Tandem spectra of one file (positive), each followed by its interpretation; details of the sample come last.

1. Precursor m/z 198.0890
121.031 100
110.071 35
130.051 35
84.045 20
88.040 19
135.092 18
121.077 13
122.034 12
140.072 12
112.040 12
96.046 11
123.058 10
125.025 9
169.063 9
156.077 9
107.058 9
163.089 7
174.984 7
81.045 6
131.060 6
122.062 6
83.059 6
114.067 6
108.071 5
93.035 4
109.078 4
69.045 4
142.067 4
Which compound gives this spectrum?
Likely formula C8H11N3O3 ([M+H]+, ion C8H12N3O3+). Confidence 0.72. tR 0.5 min.
Annotated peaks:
169.063 = C7H9N2O3+ loss of CH3N
156.077 = C6H10N3O2+ loss of C2H2O
140.072 = C7H10NO2+ loss of CH2N2O
130.051 = C5H8NO3+ loss of C3H4N2
125.025 = C6H5O3+ loss of C2H7N3
123.058 = C6H7N2O+ loss of C2H5NO2
122.062 = C7H8NO+ loss of CH4N2O2
121.077 = C7H9N2+ loss of CH3NO3
121.031 = C7H5O2+ loss of CH7N3O
114.067 = C4H8N3O+ loss of C4H4O2
112.040 = C5H6NO2+ loss of C3H6N2O
110.071 = C5H8N3+ loss of C3H4O3
109.078 = C6H9N2+ loss of C2H3NO3
96.046 = C5H6NO+ loss of C3H6N2O2
93.035 = C6H5O+ loss of C2H7N3O2
88.040 = C3H6NO2+ loss of C5H6N2O
84.045 = C4H6NO+ loss of C4H6N2O2
81.045 = C4H5N2+ loss of C4H7NO3
69.045 = C3H5N2+ loss of C5H7NO3

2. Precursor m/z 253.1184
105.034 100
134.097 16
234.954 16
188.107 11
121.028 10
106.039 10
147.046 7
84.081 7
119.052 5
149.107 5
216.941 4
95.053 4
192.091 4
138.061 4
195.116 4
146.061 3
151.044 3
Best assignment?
Low-mass fragments fit 84.081 C5H10N+. Candidate ion formulas, none certain: C12H17N2O4+ 0.19. tR 1.0 min.

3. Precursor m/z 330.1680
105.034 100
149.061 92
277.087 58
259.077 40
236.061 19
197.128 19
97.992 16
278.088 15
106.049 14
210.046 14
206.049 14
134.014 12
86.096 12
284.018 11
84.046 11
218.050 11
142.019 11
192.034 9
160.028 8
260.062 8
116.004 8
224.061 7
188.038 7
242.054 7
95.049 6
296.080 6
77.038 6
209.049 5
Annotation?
Low-mass fragments fit 106.049 C3H8NO3+, 86.096 C5H12N+, 84.046 C4H6NO+. tR 1.5 min.

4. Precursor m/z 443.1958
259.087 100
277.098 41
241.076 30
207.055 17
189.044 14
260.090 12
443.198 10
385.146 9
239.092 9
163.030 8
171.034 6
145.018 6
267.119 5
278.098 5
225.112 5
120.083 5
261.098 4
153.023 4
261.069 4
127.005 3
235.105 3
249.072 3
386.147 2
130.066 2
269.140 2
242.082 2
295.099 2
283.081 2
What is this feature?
Candidate ion formulas, none certain: C22H27N4O6+ 0.18. tR 2.9 min.

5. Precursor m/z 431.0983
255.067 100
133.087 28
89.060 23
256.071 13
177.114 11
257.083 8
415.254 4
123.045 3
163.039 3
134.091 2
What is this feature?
Likely formula C21H18O10 ([M+H]+, ion C21H19O10+). This scan alone may not settle the call. Confidence 0.85. tR 2.9 min.
Chance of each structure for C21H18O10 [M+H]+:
daidzein-7-o-glucuronide, O=C(O)C1OC(Oc2ccc3c(=O)c(-c4ccc(O)cc4)coc3c2)C(O)C(O)C1O: 0.37
Daidzein 4'-O-glucuronide, O=C(O)C1OC(Oc2ccc(-c3coc4cc(O)ccc4c3=O)cc2)C(O)C(O)C1O: 0.04
none of these: 0.59
Annotated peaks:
257.083 = C15H13O4+ loss of C6H6O6
255.067 = C15H11O4+ loss of C6H8O6
89.060 = C4H9O2+

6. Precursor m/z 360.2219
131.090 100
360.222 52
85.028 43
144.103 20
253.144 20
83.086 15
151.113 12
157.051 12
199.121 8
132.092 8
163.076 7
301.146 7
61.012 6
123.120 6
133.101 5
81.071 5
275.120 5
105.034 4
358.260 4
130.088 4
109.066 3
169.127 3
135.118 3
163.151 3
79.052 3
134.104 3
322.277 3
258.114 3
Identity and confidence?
Candidate ion formulas, none certain: C18H34NO4S+ 0.70. The first would be C18H33NO4S as [M+H]+. Under C18H34NO4S+: assigned ions: 253.144 C14H21O4+, 163.076 C10H11O2+, 157.051 C7H9O4+, 151.113 C10H15O+, 144.103 C7H14NO2+, 133.101 C10H13+, 131.090 C7H15S+, 123.120 C9H15+, 105.034 C7H5O+, 85.028 C4H5O2+, 83.086 C6H11+, 81.071 C6H9+, 61.012 C2H5S+. tR 4.5 min.

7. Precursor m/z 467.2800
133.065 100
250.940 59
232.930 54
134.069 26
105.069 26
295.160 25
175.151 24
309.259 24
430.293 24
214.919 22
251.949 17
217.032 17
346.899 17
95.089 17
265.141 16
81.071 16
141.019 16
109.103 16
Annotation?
Low-mass fragments fit 109.103 C8H13+, 81.071 C6H9+. tR 5.1 min.

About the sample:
Sample origin: Homo sapiens
Instrument: impact
Material: Urine
Method: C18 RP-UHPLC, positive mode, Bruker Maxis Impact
Clinical group: type 1 diabetes
Project: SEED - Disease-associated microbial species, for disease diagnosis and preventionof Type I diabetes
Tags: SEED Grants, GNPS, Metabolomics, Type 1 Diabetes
